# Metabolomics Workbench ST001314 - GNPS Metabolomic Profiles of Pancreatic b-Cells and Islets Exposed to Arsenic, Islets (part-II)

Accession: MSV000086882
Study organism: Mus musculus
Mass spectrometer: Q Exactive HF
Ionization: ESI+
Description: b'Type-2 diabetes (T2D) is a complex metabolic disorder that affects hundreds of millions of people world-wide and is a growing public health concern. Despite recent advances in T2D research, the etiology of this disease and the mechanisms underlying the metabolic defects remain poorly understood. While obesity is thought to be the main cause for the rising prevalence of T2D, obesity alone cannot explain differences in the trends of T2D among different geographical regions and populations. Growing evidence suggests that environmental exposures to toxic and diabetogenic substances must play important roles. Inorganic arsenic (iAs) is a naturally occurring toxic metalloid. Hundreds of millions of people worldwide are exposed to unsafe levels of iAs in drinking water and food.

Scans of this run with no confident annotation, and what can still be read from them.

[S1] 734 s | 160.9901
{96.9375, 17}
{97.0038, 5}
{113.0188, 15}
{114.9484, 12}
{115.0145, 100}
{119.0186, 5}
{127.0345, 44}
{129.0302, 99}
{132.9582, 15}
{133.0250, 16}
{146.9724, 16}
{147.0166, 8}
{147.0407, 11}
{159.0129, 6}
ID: Probably not a sample metabolite as such: magnesium adduct ion, MgC7H5OS+. (p = 0.63)

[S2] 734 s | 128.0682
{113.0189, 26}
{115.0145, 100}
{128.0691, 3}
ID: Ion formula C4H11NNaO2+; adduct and structure open. This ion alone may not settle the call. Much of the strong signal is not assigned to this ion.

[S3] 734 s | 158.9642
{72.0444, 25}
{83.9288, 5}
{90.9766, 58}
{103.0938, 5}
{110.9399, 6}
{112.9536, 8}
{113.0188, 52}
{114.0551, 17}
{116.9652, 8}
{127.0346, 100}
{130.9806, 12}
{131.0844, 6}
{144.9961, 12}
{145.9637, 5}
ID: No formula scored well. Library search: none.

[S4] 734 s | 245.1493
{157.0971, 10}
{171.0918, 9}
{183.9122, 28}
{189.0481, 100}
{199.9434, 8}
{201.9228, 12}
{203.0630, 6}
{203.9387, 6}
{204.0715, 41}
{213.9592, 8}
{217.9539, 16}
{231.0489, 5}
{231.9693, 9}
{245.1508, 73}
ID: No formula scored well. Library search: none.

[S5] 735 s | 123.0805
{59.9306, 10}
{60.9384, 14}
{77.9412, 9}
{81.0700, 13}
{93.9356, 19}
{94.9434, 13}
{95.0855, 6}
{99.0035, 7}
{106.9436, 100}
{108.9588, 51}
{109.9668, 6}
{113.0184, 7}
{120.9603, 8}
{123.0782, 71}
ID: Ion C8H11O+, likely [M+H]+ of C8H10O; structure open.

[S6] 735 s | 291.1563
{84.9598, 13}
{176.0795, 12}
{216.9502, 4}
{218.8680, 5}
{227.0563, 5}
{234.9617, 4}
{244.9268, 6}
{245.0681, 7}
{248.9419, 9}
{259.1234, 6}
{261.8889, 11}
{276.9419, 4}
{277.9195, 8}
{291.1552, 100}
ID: Ion formula C15H24NaO4+; adduct and structure open. This ion alone may not settle the call.

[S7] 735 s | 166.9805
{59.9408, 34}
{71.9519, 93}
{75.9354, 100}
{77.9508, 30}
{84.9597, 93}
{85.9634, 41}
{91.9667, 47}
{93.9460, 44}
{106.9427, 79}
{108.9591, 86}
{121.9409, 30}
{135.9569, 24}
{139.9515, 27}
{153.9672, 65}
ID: Reads as inorganic or metal-containing ion. (p = 0.80)

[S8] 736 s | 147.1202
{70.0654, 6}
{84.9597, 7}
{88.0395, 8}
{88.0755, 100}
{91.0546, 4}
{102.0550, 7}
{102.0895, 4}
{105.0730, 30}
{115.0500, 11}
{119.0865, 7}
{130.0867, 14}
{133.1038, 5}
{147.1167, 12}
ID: Best ion formula, uncertain: C8H19S+. Much of the strong signal is not assigned to this ion.
